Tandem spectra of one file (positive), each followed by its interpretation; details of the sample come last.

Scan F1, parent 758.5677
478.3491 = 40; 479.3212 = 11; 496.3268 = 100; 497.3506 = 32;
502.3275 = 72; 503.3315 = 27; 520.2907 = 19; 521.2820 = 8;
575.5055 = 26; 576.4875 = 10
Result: The ion is C42H81NO8P+. This scan alone may not settle the call. Observed at 13.2 min.

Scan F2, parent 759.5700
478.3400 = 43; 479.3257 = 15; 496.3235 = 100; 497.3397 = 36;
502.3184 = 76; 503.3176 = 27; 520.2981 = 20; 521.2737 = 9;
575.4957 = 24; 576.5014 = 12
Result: Best ion formula, uncertain: C42H81NO8P+. What was isolated is the M+1 isotope of that ion. Observed at 13.2 min.

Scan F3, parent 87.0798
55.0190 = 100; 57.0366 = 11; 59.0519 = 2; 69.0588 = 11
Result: The ion is C5H11O+. This scan alone may not settle the call. Much of the strong signal is not assigned to this ion. Observed at 13.2 min.

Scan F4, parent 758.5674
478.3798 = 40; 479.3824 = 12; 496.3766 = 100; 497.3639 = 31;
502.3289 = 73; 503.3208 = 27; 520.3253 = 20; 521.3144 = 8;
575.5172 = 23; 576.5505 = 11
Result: Best ion formula, uncertain: C42H81NO8P+. This scan alone may not settle the call. (p = 0.90). Observed at 13.2 min.
Annotated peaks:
- 502.3289 C26H49NO6P+
- 496.3766 C25H55NO6P+

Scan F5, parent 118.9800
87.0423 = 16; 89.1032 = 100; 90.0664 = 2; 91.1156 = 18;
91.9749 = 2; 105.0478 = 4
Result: Likely inorganic or metal-containing ion. This scan alone may not settle the call. (p = 0.78). Observed at 13.2 min.

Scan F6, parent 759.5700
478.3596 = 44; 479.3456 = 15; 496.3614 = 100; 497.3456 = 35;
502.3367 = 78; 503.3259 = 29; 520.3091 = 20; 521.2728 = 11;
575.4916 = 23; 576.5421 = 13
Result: Best ion formula, uncertain: C42H81NO8P+. What was isolated is the M+1 isotope of that ion. Observed at 13.2 min.

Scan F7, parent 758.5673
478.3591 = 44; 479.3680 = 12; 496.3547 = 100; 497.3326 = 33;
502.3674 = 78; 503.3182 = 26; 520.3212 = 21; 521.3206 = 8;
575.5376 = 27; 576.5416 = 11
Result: Best ion formula, uncertain: C42H81NO8P+. This scan alone may not settle the call. (p = 0.76). Observed at 13.2 min.
Annotated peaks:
- 575.5376 C38H71O3+
- 521.3206 C26H50O8P+
- 503.3182 C26H48O7P+
- 502.3674 C27H53NO5P+
- 496.3547 C28H51NO4P+
- 479.3680 C29H52O3P+

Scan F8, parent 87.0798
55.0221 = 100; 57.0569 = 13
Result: Best ion formula, uncertain: C5H11O+. Much of the strong signal is not assigned to this ion. Observed at 13.3 min.

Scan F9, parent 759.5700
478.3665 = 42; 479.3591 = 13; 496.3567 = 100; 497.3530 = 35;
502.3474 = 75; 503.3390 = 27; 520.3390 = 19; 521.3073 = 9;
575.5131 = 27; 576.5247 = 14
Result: Best ion formula, uncertain: C42H81NO8P+. What was isolated is the M+1 isotope of that ion. (p = 0.59). Observed at 13.3 min.

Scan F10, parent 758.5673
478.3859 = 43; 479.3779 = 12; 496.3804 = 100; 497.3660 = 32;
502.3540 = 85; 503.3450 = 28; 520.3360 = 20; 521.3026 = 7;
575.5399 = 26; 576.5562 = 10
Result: Best ion formula, uncertain: C42H81NO8P+. This scan alone may not settle the call. (p = 0.75). Observed at 13.3 min.
Annotated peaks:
- 575.5399 C38H71O3+
- 520.3360 C26H51NO7P+
- 502.3540 C23H53NO8P+
- 479.3779 C29H51O5+

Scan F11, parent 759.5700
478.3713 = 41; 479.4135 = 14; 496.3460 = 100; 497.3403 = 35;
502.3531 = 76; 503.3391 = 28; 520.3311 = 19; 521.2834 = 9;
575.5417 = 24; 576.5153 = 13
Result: Best ion formula, uncertain: C42H81NO8P+. What was isolated is the M+1 isotope of that ion. (p = 0.62). Observed at 13.3 min.

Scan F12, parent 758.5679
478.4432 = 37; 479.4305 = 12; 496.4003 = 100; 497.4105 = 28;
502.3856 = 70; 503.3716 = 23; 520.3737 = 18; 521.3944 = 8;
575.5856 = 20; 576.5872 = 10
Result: Best ion formula, uncertain: C42H81NO8P+. This scan alone may not settle the call. (p = 0.66). Observed at 13.3 min.
Annotated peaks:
- 521.3944 C28H58O6P+
- 520.3737 C27H55NO6P+
- 497.4105 C30H58O3P+
- 496.4003 C29H54NO5+

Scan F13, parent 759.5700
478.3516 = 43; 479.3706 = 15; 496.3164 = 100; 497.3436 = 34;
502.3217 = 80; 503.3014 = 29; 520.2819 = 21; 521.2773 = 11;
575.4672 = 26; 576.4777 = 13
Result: Best ion formula, uncertain: C42H81NO8P+. What was isolated is the M+1 isotope of that ion. (p = 0.59). Observed at 13.3 min.

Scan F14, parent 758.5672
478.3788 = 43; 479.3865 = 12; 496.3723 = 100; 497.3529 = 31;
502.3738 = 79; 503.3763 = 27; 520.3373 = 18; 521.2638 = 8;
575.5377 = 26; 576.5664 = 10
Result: The ion is C42H81NO8P+. This scan alone may not settle the call. (p = 0.95). Observed at 13.3 min.
Annotated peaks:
- 575.5377 C38H71O3+
- 520.3373 C26H51NO7P+
- 496.3723 C25H55NO6P+
- 479.3865 C26H56O5P+

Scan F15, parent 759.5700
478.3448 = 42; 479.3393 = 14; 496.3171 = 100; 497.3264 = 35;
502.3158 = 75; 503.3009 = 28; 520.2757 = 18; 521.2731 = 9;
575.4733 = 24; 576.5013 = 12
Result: Best ion formula, uncertain: C42H81NO8P+. What was isolated is the M+1 isotope of that ion. (p = 0.58). Observed at 13.3 min.

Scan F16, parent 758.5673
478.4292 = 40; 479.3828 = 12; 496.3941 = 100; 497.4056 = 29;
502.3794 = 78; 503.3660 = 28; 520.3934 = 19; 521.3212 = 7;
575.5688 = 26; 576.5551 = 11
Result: The ion is C42H81NO8P+. This scan alone may not settle the call. (p = 0.94). Observed at 13.3 min.
Annotated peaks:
- 576.5551 C41H70N+
- 521.3212 C26H50O8P+
- 496.3941 C29H55NO3P+
- 479.3828 C26H56O5P+

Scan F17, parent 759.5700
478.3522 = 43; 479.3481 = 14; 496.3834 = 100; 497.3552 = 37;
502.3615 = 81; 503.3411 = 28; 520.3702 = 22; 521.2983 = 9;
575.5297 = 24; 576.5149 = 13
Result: Best ion formula, uncertain: C42H81NO8P+. What was isolated is the M+1 isotope of that ion. (p = 0.68). Observed at 13.3 min.

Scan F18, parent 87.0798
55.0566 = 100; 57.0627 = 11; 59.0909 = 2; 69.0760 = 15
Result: The ion is C5H11O+. This scan alone may not settle the call. Much of the strong signal is not assigned to this ion. Observed at 13.3 min.

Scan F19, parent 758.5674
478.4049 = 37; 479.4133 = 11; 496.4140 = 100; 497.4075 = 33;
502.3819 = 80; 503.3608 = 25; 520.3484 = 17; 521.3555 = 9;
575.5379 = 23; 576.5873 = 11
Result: Likely the lipid PC 34:2 (C42H80NO8P, [M+H]+). This scan alone may not settle the call. (p = 0.83). Observed at 13.3 min.
Annotated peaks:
- 575.5379 C38H71O3+
- 521.3555 C27H54O7P+
- 496.4140 C26H59NO5P+
- 479.4133 C30H55O4+
- 478.4049 C26H57NO4P+

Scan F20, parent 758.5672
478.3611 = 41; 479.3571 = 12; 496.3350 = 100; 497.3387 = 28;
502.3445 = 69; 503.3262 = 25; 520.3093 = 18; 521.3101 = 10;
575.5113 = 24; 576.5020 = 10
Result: Best ion formula, uncertain: C42H81NO8P+. This scan alone may not settle the call. (p = 0.88). Observed at 13.3 min.
Annotated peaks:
- 576.5020 C36H66NO4+
- 496.3350 C24H51NO7P+
- 478.3611 C25H53NO5P+

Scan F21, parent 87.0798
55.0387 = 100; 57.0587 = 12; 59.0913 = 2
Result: Best ion formula, uncertain: C5H11O+. This scan alone may not settle the call. Much of the strong signal is not assigned to this ion. Observed at 13.4 min.

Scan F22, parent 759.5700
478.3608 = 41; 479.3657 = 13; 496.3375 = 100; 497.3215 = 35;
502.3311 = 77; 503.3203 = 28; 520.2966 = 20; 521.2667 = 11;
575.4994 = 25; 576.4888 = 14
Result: Best ion formula, uncertain: C42H81NO8P+. What was isolated is the M+1 isotope of that ion. (p = 0.51). Observed at 13.4 min.

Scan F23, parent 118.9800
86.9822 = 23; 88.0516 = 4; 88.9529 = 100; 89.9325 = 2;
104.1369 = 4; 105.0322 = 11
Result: Likely inorganic or metal-containing ion. (p = 0.65). Observed at 13.4 min.

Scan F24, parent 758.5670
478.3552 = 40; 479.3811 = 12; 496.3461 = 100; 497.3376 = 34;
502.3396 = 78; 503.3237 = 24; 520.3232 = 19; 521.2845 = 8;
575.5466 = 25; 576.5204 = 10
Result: Best ion formula, uncertain: C42H81NO8P+. Observed at 13.4 min.

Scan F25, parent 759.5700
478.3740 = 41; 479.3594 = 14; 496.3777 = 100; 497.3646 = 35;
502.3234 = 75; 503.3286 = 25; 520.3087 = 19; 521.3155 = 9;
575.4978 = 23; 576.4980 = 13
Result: Best ion formula, uncertain: C42H81NO8P+. What was isolated is the M+1 isotope of that ion. Observed at 13.4 min.

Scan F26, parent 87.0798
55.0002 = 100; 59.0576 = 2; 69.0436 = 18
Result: Best ion formula, uncertain: C5H11O+. This scan alone may not settle the call. Much of the strong signal is not assigned to this ion. Observed at 13.4 min.

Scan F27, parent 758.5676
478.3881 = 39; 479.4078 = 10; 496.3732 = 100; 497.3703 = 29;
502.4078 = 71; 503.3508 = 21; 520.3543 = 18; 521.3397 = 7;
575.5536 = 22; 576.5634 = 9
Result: Best ion formula, uncertain: C42H81NO8P+. (p = 0.63). Observed at 13.4 min.
Annotated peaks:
- 575.5536 C35H76O3P+
- 503.3508 C27H52O6P+
- 496.3732 C25H55NO6P+
- 479.4078 C30H55O4+
- 478.3881 C29H52NO4+

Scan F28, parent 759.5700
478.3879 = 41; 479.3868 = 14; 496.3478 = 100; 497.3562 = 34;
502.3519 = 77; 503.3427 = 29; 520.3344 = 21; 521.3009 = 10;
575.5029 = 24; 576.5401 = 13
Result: A weak lead: PC 34:2, C42H80NO8P, [M+H]+. What was isolated is the M+1 isotope of that ion. (p = 0.60). Observed at 13.4 min.

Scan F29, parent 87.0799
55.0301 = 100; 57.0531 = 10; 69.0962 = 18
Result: The ion is C5H11O+. This scan alone may not settle the call. Much of the strong signal is not assigned to this ion. Observed at 13.4 min.

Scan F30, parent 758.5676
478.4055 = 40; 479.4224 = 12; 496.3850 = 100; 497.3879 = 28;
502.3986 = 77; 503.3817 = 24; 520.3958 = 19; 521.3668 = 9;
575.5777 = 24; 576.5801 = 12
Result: Best ion formula, uncertain: C42H81NO8P+. This scan alone may not settle the call. Observed at 13.4 min.

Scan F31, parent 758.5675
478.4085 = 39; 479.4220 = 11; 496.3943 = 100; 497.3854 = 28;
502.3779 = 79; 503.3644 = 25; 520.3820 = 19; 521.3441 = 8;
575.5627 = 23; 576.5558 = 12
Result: Best ion formula, uncertain: C42H81NO8P+. This scan alone may not settle the call. (p = 0.75). Observed at 13.4 min.
Annotated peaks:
- 576.5558 C41H70N+
- 496.3943 C29H55NO3P+
- 479.4220 C27H60O4P+

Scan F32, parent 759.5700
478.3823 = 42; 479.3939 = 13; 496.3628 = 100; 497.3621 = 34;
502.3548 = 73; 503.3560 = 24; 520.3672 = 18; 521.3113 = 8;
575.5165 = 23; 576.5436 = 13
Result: Best ion formula, uncertain: C42H81NO8P+. What was isolated is the M+1 isotope of that ion. (p = 0.61). Observed at 13.4 min.

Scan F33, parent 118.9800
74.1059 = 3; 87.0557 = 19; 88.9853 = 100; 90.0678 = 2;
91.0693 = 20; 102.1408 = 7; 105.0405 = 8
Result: Likely inorganic or metal-containing ion. This scan alone may not settle the call. (p = 0.78). Observed at 13.4 min.

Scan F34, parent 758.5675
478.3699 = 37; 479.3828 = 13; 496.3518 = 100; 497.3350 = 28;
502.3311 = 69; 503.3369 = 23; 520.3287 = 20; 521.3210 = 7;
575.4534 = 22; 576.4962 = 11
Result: Best ion formula, uncertain: C42H81NO8P+. This scan alone may not settle the call. (p = 0.64). Observed at 13.4 min.
Annotated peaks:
- 521.3210 C26H50O8P+
- 502.3311 C26H49NO6P+
- 479.3828 C26H56O5P+

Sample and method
Organism: Homo sapiens
Instrument: LTQ Orbitrap Velos (Thermo Scientific)
Study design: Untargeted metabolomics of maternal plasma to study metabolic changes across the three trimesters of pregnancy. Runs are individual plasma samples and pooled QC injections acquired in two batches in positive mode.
This injection: material: maternal plasma
Project: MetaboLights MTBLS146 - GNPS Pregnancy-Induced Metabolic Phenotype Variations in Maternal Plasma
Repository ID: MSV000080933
